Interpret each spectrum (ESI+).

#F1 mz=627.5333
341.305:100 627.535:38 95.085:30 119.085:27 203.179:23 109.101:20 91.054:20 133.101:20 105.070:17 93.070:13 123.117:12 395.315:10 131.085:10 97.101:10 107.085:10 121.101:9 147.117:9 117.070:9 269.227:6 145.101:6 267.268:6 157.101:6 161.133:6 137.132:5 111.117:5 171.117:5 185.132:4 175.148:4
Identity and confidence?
Tentative composition C41H71O4+. Retention time: 1036 s.

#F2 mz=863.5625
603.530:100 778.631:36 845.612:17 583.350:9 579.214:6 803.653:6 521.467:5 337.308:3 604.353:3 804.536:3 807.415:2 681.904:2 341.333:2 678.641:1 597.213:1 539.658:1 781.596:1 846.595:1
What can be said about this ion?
Tentative composition C45H84O13P+. Retention time: 1045 s.

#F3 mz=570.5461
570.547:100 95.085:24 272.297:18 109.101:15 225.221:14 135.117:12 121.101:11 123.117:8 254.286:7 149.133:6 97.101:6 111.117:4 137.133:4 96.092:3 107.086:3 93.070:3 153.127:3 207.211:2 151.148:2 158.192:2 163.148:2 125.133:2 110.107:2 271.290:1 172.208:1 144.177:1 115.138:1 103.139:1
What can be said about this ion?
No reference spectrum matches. No formula scored well. Fragments with one fitting formula: 135.117 C10H15+, 123.117 C9H15+, 121.101 C9H13+, 109.101 C8H13+, 95.085 C7H11+. Retention time: 972 s.

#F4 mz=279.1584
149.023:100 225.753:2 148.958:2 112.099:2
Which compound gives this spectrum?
Ion C16H23O4+, likely [M+H]+ of C16H22O4; structure open. Retention time: 990 s.
Structure candidates for C16H22O4 [M+H]+, most likely first: 0.27 Dibutyl phthalate, CCCCOC(=O)c1ccccc1C(=O)OCCCC; 0.08 Diisobutyl phthalate, CC(C)COC(=O)c1ccccc1C(=O)OCC(C)C; 0.07 Octyl hydrogen phthalate, CCCCCCCCOC(=O)c1ccccc1C(=O)O; 0.58 other

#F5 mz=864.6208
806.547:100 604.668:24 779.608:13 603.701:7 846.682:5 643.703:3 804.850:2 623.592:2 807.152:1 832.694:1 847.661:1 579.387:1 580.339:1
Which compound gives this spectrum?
Tentative composition C46H90NO11S+. This scan alone may not settle the call. Retention time: 1042 s.

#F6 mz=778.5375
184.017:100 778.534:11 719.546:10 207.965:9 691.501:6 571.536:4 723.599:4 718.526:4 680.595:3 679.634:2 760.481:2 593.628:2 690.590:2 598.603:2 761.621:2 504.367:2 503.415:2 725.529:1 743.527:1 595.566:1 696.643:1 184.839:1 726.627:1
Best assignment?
Tentative composition C44H77NO8P+. This scan alone may not settle the call. Retention time: 982 s.

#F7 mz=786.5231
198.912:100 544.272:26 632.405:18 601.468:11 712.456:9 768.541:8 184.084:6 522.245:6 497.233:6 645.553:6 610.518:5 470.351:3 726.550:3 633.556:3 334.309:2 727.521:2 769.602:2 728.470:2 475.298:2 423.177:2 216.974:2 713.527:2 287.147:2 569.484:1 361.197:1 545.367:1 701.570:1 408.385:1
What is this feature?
Tentative composition C40H78NNaO10P+. Another ion of the same compound would help confirm this. Retention time: 977 s.

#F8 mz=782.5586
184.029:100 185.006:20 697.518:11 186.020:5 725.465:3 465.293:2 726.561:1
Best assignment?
Tentative composition C44H79NO8P+. What was isolated is the M+2 isotope of that ion. Retention time: 975 s.

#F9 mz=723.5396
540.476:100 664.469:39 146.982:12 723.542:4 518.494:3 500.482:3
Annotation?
Tentatively the lipid SM 34:2;O2 (C39H77N2O6P, [M+Na]+). Retention time: 984 s.

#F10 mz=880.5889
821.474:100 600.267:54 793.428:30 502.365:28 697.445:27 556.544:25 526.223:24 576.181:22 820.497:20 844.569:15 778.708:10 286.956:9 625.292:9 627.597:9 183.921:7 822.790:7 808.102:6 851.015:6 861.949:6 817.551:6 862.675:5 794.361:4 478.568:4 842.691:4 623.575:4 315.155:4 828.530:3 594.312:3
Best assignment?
Tentative composition C45H87NO13P+. Much of the strong signal is not assigned to this ion. Retention time: 1044 s.

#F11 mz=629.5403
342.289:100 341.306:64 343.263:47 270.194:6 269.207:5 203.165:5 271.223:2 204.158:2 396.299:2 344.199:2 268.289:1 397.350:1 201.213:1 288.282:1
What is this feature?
Tentative composition C41H71O4+. What was isolated is the M+2 isotope of that ion. Retention time: 1034 s.

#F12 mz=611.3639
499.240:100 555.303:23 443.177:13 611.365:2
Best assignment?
Tentative composition C40H52O3P+. Retention time: 998 s.
Structure candidates for C40H51O3P [M+H]+, most likely first: 0.10 CC(C)(C)c1ccc(OP(Oc2ccc(-c3ccccc3)cc2)Oc2ccc(C(C)(C)C)cc2C(C)(C)C)c(C(C)(C)C)c1 (in silico); 0.90 other

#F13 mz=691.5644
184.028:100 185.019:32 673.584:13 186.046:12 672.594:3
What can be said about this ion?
Likely inorganic or metal-containing ion. This scan alone may not settle the call. Retention time: 1034 s.

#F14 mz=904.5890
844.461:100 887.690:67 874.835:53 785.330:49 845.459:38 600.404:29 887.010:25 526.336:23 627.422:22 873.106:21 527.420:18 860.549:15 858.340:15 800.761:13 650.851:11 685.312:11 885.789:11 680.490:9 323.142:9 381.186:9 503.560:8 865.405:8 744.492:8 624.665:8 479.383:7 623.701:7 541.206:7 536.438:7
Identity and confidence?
Tentative composition C47H87NO13P+. Much of the strong signal is not assigned to this ion. Retention time: 1040 s.

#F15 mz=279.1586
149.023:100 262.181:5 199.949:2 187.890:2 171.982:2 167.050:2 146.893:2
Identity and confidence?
Ion C16H23O4+, likely [M+H]+ of C16H22O4; structure open. Retention time: 1027 s.
Structure candidates for C16H22O4 [M+H]+, most likely first: 0.29 Dibutyl phthalate, CCCCOC(=O)c1ccccc1C(=O)OCCCC; 0.08 Diisobutyl phthalate, CC(C)COC(=O)c1ccccc1C(=O)OCC(C)C; 0.06 Octyl hydrogen phthalate, CCCCCCCCOC(=O)c1ccccc1C(=O)O; 0.57 other

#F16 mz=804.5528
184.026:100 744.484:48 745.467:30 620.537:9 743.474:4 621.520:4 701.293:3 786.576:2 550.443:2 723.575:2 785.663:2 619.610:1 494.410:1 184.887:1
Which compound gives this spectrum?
Tentative composition C46H79NO8P+. This scan alone may not settle the call. Much of the strong signal is not assigned to this ion. Retention time: 996 s.

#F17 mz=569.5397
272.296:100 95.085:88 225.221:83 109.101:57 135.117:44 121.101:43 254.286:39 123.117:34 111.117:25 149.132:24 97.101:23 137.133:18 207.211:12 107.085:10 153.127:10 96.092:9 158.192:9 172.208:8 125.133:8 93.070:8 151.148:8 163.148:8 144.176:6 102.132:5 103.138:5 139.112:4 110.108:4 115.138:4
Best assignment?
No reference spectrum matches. No formula scored well. Fragments with one fitting formula: 135.117 C10H15+, 123.117 C9H15+, 121.101 C9H13+, 109.101 C8H13+, 95.085 C7H11+. Retention time: 977 s.

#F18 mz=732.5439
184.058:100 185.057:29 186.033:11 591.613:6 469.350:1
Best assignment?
Tentative composition C40H77NO8P+. What was isolated is the M+2 isotope of that ion. Retention time: 1023 s.

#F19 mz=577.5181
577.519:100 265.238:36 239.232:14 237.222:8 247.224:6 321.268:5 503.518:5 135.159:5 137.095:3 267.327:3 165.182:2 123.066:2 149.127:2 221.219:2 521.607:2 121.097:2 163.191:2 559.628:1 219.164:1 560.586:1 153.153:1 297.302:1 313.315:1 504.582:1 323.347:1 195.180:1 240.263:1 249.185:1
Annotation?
Ion formula C37H69O4+; adduct and structure open. This scan alone may not settle the call. Retention time: 1018 s.

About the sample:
Sample origin: Homo sapiens
MS platform: LTQ Velos ETD
Study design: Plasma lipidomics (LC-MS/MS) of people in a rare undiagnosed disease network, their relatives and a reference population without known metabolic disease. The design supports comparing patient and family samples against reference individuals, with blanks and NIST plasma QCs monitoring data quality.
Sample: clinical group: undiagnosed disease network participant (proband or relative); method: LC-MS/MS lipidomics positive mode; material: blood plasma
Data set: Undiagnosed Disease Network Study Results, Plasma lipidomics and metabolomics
